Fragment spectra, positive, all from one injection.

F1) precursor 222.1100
91.0542:1[C7H7+] 118.0400:1 119.0491:6[C8H7O+] 161.9823:1 163.0389:2[C9H7O3+ (loss of C3H9N)] 163.0753:3[C10H11O2+ (loss of C2H5NO)] 164.9576:1 170.9239:1 178.1224:20[C11H16NO+ (loss of CO2)] 179.9914:1 204.1371:2 222.1120:100[precursor]
What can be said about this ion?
Ion C12H16NO3+, likely [M+H]+ of C12H15NO3; structure open. It comes off at 121 s.

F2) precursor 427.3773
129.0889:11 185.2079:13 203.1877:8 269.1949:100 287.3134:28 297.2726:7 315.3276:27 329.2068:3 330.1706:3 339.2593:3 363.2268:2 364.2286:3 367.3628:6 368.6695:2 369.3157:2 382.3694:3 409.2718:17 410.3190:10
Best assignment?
Best ion formula, uncertain: C26H51O4+. This scan alone may not settle the call. Much of the strong signal is not assigned to this ion. It comes off at 125 s.

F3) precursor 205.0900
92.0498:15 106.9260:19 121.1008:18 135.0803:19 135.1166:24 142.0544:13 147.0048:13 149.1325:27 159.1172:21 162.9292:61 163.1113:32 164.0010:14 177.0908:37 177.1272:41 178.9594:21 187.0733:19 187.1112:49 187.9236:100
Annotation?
No annotation. It comes off at 125 s.

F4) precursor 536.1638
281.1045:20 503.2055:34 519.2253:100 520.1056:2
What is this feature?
Reads as siloxane background ion. This scan alone may not settle the call. It comes off at 133 s.

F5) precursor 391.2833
149.0599:100[C9H9O2+] 167.1932:17 251.2682:2 261.2800:24 279.2673:86[C19H35O+] 279.9779:5 306.3132:2 307.2161:3 327.3557:3 328.3512:3 329.1859:3 331.3326:6 332.3906:2 345.3856:4 346.3287:4 356.1204:2 372.2535:3 373.4210:21
Which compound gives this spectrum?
Best ion formula, uncertain: C24H39O4+. It comes off at 134 s.

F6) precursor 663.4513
239.1863:1 439.2026:13[C26H32O4P+] 477.3847:1 495.2651:100[C30H40O4P+] 551.3281:78[C34H48O4P+] 607.3913:24[C38H56O4P+ (loss of C4H8)] 663.4558:3[precursor]
Annotation?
[M+H]+ of C42H63O4P, probably Tris(2,4-di-tert-butylphenyl)phosphate, CC(C)(C)c1ccc(OP(=O)(Oc2ccc(C(C)(C)C)cc2C(C)(C)C)Oc2ccc(C(C)(C)C)cc2C(C)(C)C)c(C(C)(C)C)c1. It comes off at 134 s.
Structure candidates for C42H63O4P [M+H]+, most likely first: Tris(2,4-di-tert-butylphenyl)phosphate, CC(C)(C)c1ccc(OP(=O)(Oc2ccc(C(C)(C)C)cc2C(C)(C)C)Oc2ccc(C(C)(C)C)cc2C(C)(C)C)c(C(C)(C)C)c1, p=0.80 | tris(3,5-ditert-butylphenyl) phosphate, CC(C)(C)c1cc(OP(=O)(Oc2cc(C(C)(C)C)cc(C(C)(C)C)c2)Oc2cc(C(C)(C)C)cc(C(C)(C)C)c2)cc(C(C)(C)C)c1, p=0.04 | none of these, p=0.16

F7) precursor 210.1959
98.0965:7[C6H12N+] 113.1080:6[C6H13N2+ (loss of C6H11N)] 138.1275:24[C9H16N+ (loss of C3H8N2)] 138.9676:3 138.9776:3 148.1118:4 150.0912:6 150.1264:3 151.1220:4 153.1384:100[C9H17N2+ (loss of C3H7N)] 164.1068:14 164.9577:8 167.9932:5 168.1367:4 192.1014:5 192.1373:6 193.1687:7[C12H21N2+ (loss of NH3)] 210.1969:24[precursor]
Annotation?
Ion C12H24N3+, likely [M+H]+ of C12H23N3; structure open. This scan alone may not settle the call. It comes off at 139 s.

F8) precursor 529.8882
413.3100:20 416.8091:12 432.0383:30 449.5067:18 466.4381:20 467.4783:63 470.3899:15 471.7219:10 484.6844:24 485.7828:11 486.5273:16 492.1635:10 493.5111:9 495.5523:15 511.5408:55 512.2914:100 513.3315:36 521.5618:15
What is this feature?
Reads as inorganic or metal-containing ion. This scan alone may not settle the call. It comes off at 142 s.

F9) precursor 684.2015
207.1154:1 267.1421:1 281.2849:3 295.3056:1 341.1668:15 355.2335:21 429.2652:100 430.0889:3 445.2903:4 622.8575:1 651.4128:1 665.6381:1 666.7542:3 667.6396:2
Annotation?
Reads as siloxane background ion. This scan alone may not settle the call. It comes off at 143 s.

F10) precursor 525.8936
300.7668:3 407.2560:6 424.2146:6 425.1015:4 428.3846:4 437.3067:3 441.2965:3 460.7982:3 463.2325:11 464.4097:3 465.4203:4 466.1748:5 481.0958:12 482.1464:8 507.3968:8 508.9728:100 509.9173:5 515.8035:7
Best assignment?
Reads as inorganic or metal-containing ion. This scan alone may not settle the call. It comes off at 144 s.

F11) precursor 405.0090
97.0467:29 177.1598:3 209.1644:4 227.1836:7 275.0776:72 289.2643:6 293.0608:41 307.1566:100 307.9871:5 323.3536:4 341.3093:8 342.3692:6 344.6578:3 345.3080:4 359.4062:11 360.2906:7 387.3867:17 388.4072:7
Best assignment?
Best ion formula, uncertain: C9H15N2O12P2+. This scan alone may not settle the call. Much of the strong signal is not assigned to this ion. It comes off at 151 s.

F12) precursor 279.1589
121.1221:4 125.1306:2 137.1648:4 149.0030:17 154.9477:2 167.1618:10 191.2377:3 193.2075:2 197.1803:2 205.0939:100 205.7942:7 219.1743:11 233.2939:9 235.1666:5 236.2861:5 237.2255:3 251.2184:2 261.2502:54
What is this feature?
Ion formula C16H23O4+; adduct and structure open. This scan alone may not settle the call. Much of the strong signal is not assigned to this ion. It comes off at 152 s.

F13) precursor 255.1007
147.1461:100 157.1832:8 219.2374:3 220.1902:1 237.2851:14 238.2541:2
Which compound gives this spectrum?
Best ion formula, uncertain: C8H19N2O5S+. This scan alone may not settle the call. Much of the strong signal is not assigned to this ion. It comes off at 158 s.

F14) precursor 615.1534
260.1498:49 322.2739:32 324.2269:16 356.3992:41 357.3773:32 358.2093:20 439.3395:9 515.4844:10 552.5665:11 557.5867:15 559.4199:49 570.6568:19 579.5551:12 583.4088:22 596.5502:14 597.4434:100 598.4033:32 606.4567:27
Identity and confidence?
Best ion formula, uncertain: C20H32N4O16P+. This scan alone may not settle the call. Much of the strong signal is not assigned to this ion. It comes off at 162 s.

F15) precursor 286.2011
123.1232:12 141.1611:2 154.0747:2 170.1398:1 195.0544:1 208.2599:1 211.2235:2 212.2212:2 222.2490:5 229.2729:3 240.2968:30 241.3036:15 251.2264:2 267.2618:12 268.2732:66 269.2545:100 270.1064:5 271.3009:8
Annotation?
Ion formula C15H28NO4+; adduct and structure open. This scan alone may not settle the call. Much of the strong signal is not assigned to this ion. It comes off at 167 s.

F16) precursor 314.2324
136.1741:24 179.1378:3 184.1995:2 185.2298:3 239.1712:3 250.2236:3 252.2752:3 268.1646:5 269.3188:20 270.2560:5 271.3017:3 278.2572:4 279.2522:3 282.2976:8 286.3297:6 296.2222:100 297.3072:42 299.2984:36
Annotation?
Best ion formula, uncertain: C17H32NO4+. It comes off at 167 s.

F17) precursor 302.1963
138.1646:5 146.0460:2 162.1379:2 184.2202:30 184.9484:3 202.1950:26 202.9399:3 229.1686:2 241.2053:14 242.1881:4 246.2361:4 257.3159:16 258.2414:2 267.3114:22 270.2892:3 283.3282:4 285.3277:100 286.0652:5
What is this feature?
Ion formula C15H28NO5+; adduct and structure open. This scan alone may not settle the call. Much of the strong signal is not assigned to this ion. It comes off at 168 s.

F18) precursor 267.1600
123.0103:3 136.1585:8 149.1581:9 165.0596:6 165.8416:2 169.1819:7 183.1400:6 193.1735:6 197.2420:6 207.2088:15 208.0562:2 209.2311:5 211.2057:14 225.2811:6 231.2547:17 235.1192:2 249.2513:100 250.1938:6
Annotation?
Best ion formula, uncertain: C15H23O4+. This scan alone may not settle the call. Much of the strong signal is not assigned to this ion. It comes off at 170 s.

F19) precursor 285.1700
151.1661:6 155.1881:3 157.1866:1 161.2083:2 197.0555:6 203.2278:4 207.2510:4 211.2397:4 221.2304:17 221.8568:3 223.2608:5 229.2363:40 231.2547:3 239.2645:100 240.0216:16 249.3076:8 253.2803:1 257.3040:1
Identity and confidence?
Ion formula C15H25O5+; adduct and structure open. This scan alone may not settle the call. Much of the strong signal is not assigned to this ion. It comes off at 170 s.

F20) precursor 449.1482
91.0539:1 133.1036:1 147.1165:9[C11H15+] 151.0147:2 151.0725:2 163.0155:5[C5H8O4P+] 163.0744:1 165.0318:1 175.0169:2 181.0287:1 195.0976:2 239.0475:2 260.9915:29[C5H11O8P2+] 273.0913:2 337.0231:100[C11H15O8P2+] 337.0782:1 393.0858:76[C15H23O8P2+ (loss of C4H8)] 449.1491:18[precursor]
Best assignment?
Ion C19H31O8P2+, likely [M+H]+ of C19H30O8P2; structure open. It comes off at 171 s.
Structure candidates for C19H30O8P2 [M+H]+, most likely first: CC(C)(C)c1ccc(OP2(=O)OCC3(COP(=O)(O)OC3)CO2)c(C(C)(C)C)c1, p=0.51 | none of these, p=0.49

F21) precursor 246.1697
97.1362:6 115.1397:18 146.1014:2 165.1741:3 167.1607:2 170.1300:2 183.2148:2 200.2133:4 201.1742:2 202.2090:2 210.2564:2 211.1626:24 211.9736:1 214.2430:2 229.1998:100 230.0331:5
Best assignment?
Best ion formula, uncertain: C12H24NO4+. This scan alone may not settle the call. Much of the strong signal is not assigned to this ion. It comes off at 172 s.

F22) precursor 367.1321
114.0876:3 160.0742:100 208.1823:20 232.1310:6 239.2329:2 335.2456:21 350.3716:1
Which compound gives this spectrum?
Tentatively COC(=O)C(NC(=O)Cc1ccccc1)C1NC(C(=O)O)C(C)(C)S1 (C17H22N2O5S, [M+H]+). This scan alone may not settle the call. It comes off at 173 s.
Structure candidates for C17H22N2O5S [M+H]+, most likely first: COC(=O)C(NC(=O)Cc1ccccc1)C1NC(C(=O)O)C(C)(C)S1, p=0.67 | none of these, p=0.33

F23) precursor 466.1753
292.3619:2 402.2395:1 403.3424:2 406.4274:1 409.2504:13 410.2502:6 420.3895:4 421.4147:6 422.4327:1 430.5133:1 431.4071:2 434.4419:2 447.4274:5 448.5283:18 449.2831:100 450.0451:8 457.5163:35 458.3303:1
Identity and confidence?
Best ion formula, uncertain: C19H34NO8P2+. This ion alone may not settle the call. Much of the strong signal is not assigned to this ion. It comes off at 175 s.

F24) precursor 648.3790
99.0440:32[C5H7O2+] 111.0440:20[C6H7O2+] 125.0596:10[C7H9O2+] 129.0544:6[C6H9O3+] 131.0701:10[C6H11O3+] 133.0858:100[C6H13O3+] 137.0596:5[C8H9O2+] 155.0701:29[C8H11O3+] 173.0807:11[C8H13O4+] 175.0962:8[C8H15O4+] 177.1118:21[C8H17O4+] 195.1226:5[C8H19O5+] 199.0963:7[C10H15O4+] 216.1215:6[C10H18NO4+] 217.1074:5[C10H17O5+] 243.1229:4[C12H19O5+] 261.1319:5[C12H21O6+] 287.1490:5[C14H23O6+]
Which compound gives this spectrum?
Ion C28H58NO15+, likely [M+NH4]+ of C28H54O15; structure open. It comes off at 177 s.

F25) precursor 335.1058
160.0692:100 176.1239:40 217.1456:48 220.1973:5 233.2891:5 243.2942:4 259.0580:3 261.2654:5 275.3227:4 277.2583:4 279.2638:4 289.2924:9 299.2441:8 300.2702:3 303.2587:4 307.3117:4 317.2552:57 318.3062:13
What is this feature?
Ion formula C16H19N2O4S+; adduct and structure open. This scan alone may not settle the call. Much of the strong signal is not assigned to this ion. It comes off at 179 s.

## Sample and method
Sample origin: Homo sapiens
Mass spectrometer: LTQ Orbitrap Velos
Sample metadata: treatment: mock infection; time: 36 h; method: lipidomics LC-MS/MS positive mode, HSS T3 column, LTQ Orbitrap Velos; material: primary human airway epithelial cells
Study: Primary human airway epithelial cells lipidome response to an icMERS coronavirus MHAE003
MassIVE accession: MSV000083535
